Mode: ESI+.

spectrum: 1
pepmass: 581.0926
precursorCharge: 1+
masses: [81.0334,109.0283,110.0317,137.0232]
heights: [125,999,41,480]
Ranked ion formulas (unconfirmed): C22H27Cl2N2O12+ 0.22. Low-mass fragments fit 109.0283 C6H5O2+, 81.0334 C5H5O+. It comes off at 0.7 min.

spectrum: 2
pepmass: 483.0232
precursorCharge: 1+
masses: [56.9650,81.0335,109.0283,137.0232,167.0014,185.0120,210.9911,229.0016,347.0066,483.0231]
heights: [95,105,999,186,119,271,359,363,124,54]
Low-mass fragments fit 109.0283 C6H5O2+, 81.0335 C5H5O+. It comes off at 0.8 min.

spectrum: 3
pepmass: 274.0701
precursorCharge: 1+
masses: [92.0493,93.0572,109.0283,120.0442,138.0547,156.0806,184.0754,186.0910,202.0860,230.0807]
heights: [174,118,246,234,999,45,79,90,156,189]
Tentative composition C14H12NO5+. Estimated probability 0.76. It comes off at 1.4 min.
Fragment ions: 92.0493 = C6H6N+ | 93.0572 = C6H7N+• | 109.0283 = C6H5O2+ | 120.0442 = C7H6NO+ | 138.0547 = C7H8NO2+ | 156.0806 = C11H10N+ | 184.0754 = C12H10NO+ loss of C2H2O4 | 186.0910 = C12H12NO+ loss of C2O4 | 202.0860 = C12H12NO2+ loss of C2O3 | 230.0807 = C13H12NO3+ loss of CO2

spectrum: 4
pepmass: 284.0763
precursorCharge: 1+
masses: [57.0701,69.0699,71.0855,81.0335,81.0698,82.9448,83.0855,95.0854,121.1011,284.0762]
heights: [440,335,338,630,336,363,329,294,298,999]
Low-mass fragments fit 95.0854 C7H11+, 83.0855 C6H11+, 81.0698 C6H9+, 81.0335 C5H5O+, 71.0855 C5H11+, 69.0699 C5H9+, 57.0701 C4H9+. It comes off at 1.4 min.

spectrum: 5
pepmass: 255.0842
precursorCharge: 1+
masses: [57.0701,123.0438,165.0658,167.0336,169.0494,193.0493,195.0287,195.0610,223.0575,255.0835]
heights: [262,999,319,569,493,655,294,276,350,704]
Tentative composition C10H16NaO6+. Another ion of the same compound would help confirm this. Estimated probability 0.65. It comes off at 1.5 min.
Fragment ions: 57.0701 = C4H9+ | 123.0438 = C7H7O2+ | 167.0336 = C8H7O4+ loss of C2H9NaO2 | 169.0494 = C8H9O4+ loss of C2H7NaO2 | 223.0575 = C9H12NaO5+ loss of CH4O | 255.0835 = C10H16NaO6+ (precursor)

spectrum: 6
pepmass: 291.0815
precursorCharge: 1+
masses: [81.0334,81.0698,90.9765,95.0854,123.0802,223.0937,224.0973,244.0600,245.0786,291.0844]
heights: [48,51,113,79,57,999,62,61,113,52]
Low-mass fragments fit 123.0802 C8H11O+, 95.0854 C7H11+, 81.0698 C6H9+. It comes off at 1.5 min.

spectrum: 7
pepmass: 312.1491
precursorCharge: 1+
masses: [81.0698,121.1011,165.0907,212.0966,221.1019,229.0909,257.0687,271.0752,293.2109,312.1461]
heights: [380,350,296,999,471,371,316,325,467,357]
Low-mass fragments fit 121.1011 C9H13+, 81.0698 C6H9+. It comes off at 1.5 min.

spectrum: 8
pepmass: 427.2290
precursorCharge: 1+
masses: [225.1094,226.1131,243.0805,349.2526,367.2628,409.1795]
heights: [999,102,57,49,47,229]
Tentative composition C20H36NaO8+. Estimated probability 0.70. It comes off at 1.7 min.
Fragment ions: 225.1094 = C10H18NaO4+

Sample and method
Species: Alternaria
Mass spectrometer: Q Exactive
Study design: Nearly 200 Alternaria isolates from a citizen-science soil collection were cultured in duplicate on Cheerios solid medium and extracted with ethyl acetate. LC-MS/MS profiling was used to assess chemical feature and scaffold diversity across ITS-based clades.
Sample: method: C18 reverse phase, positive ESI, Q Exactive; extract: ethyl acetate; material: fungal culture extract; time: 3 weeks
Data set: Chemical and Genetic Fungal Diversity
Keywords: LCMS, ALTERNARIA
